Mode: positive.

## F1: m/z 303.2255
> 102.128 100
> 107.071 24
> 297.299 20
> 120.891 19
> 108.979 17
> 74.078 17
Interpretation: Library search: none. No confident formula. tR 321 s. Energy setting: 21.

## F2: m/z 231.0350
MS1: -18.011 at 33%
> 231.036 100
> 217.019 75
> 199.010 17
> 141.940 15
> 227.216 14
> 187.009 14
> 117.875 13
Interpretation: Reads as metal adduct ion. (p = 0.51). tR 226 s. Energy setting: 21.

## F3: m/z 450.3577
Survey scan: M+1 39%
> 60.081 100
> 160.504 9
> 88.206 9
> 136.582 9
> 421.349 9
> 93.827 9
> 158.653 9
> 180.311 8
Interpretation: Tentative composition C27H48NO4+. A better scan would help confirm this. (p = 0.87). tR 237 s. Energy setting: 21.
Peak formulas, by exact mass: 60.081 C3H10N+

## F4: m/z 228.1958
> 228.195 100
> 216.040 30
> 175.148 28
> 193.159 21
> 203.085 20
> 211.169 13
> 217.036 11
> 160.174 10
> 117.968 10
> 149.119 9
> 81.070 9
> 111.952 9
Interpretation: Tentative composition C13H26NO2+. tR 138 s. Energy setting: 21.

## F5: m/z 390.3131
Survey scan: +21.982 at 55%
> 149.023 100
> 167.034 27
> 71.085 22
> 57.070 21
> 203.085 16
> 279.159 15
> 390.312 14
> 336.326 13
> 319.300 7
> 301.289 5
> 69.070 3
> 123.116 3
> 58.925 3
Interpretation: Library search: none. Formula candidates: C21H45NO3P+, score 0.11. tR 299 s. Energy setting: 21.

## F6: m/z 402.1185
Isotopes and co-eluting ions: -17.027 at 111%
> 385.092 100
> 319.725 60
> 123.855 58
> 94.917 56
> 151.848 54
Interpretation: Tentative composition C20H20NO8+. A better scan would help confirm this. Some main peaks are unassigned, so the spectrum may be mixed. tR 141 s. Energy setting: 21.

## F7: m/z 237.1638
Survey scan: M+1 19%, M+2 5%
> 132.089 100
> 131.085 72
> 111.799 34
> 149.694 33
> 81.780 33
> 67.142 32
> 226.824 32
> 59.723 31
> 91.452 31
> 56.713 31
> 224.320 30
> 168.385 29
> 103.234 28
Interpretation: Ion formula C18H21+; adduct and structure open. A better scan would help confirm this. Some main peaks are unassigned, so the spectrum may be mixed. tR 191 s. Energy setting: 21.

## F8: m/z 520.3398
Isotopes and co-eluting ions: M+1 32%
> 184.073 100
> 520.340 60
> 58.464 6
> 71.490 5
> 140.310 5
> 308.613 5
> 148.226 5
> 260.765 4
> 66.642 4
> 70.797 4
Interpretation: Likely the lipid LPC 18:2 (C26H50NO7P, [M+H]+). A better scan would help confirm this. (p = 0.72). tR 247 s. Energy setting: 21.
Peak formulas, by exact mass: 184.073 C5H15NO4P+; 520.340 precursor

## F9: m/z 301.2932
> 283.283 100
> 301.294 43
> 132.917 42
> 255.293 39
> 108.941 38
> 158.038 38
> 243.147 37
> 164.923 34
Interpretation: Ion formula C18H38NO2+; adduct and structure open. The selected precursor is its M+1 isotope peak. The spectrum may be mixed. tR 219 s. Energy setting: 21.

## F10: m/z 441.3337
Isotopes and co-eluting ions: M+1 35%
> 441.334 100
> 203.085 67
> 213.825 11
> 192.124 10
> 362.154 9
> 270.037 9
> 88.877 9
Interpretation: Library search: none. No confident formula. tR 210 s. Energy setting: 21.

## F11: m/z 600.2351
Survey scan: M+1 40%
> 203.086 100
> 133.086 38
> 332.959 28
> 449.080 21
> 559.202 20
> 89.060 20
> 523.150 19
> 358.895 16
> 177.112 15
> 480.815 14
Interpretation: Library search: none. Formula candidates: C20H42NO19+, score 0.17. tR 290 s. Energy setting: 21.

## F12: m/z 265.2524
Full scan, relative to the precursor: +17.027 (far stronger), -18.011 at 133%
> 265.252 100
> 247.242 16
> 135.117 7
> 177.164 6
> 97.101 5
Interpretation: A weak lead: FA 18:1, C18H34O2, [M+H-H2O]+. (p = 0.62). tR 316 s. Energy setting: 21.
Peak formulas, by exact mass: 97.101 C7H13+; 135.117 C10H15+; 177.164 C13H21+ (loss of C5H12O); 247.242 C18H31+ (loss of H2O); 265.252 precursor

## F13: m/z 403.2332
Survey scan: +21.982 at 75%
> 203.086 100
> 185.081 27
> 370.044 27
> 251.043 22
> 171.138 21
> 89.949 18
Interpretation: Ion formula C20H35O8+; adduct and structure open. A better scan would help confirm this. (p = 0.90). tR 297 s. Energy setting: 21.
Peak formulas, by exact mass: 171.138 C10H19O2+; 185.081 C9H13O4+; 203.086 C16H11+

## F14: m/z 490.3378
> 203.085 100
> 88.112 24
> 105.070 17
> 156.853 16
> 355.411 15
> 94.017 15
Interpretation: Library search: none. No confident formula. tR 235 s. Energy setting: 21.

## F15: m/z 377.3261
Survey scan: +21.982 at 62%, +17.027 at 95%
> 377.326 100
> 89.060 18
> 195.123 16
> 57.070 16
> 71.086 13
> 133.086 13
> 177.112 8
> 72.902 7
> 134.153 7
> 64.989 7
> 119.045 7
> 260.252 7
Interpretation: [M+H]+ of C21H44O5; a weak lead is 2-[2-[2-(2-tridecoxyethoxy)ethoxy]ethoxy]ethanol, CCCCCCCCCCCCCOCCOCCOCCOCCO or something close to it. (p = 0.54). tR 276 s. Energy setting: 21.
Structure candidates for C21H44O5 [M+H]+, most likely first: 2-[2-[2-(2-tridecoxyethoxy)ethoxy]ethoxy]ethanol, CCCCCCCCCCCCCOCCOCCOCCOCCO 54%; none of these 46%
Peak formulas, by exact mass: 57.070 C4H9+; 71.086 C5H11+; 195.123 C8H19O5+; 377.326 precursor

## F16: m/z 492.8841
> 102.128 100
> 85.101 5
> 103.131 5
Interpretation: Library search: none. No confident formula. The spectrum may be mixed. tR 326 s. Energy setting: 21.

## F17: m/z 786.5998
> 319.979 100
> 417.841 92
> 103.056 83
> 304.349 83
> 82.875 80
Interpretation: Tentative composition C44H85NO8P+. Some main peaks are unassigned, so the spectrum may be mixed. tR 164 s. Energy setting: 21.

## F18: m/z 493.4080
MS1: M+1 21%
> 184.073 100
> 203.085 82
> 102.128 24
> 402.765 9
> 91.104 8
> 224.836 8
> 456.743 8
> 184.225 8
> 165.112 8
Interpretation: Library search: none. No confident formula. tR 221 s. Energy setting: 21.

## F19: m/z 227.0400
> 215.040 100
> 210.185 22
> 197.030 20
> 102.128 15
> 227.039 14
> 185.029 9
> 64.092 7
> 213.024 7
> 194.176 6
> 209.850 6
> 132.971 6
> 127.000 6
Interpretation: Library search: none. No confident formula. Precursor loses CH2O to 197.030. tR 159 s. Energy setting: 21.

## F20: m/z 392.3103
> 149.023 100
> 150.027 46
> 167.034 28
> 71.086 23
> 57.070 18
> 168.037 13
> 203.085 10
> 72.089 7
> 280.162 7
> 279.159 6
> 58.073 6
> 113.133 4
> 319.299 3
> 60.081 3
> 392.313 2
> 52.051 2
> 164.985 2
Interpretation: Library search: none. No confident formula. The spectrum may be mixed. tR 296 s. Energy setting: 21.

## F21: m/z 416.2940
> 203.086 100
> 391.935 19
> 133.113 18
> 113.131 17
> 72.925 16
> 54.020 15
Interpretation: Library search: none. Formula candidates: C29H38NO+, score 0.11. tR 267 s. Energy setting: 21.

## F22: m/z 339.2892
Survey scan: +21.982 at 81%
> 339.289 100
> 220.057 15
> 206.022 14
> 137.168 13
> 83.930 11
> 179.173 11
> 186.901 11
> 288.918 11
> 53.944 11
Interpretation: Tentative composition C21H39O3+. Possibly formed in the source. tR 238 s. Energy setting: 21.

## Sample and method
Organism: Homo sapiens; human cytomegalovirus
MS platform: Thermo Orbitrap Exploris 240
Preparation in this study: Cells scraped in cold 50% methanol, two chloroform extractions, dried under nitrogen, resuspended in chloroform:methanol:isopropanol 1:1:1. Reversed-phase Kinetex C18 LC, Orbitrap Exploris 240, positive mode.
Time: 72 hours post infection
Material: cultured primary fibroblast cells
Method: positive mode, reversed phase C18
Treatment: HCMV infection with vehicle (water)
Strain: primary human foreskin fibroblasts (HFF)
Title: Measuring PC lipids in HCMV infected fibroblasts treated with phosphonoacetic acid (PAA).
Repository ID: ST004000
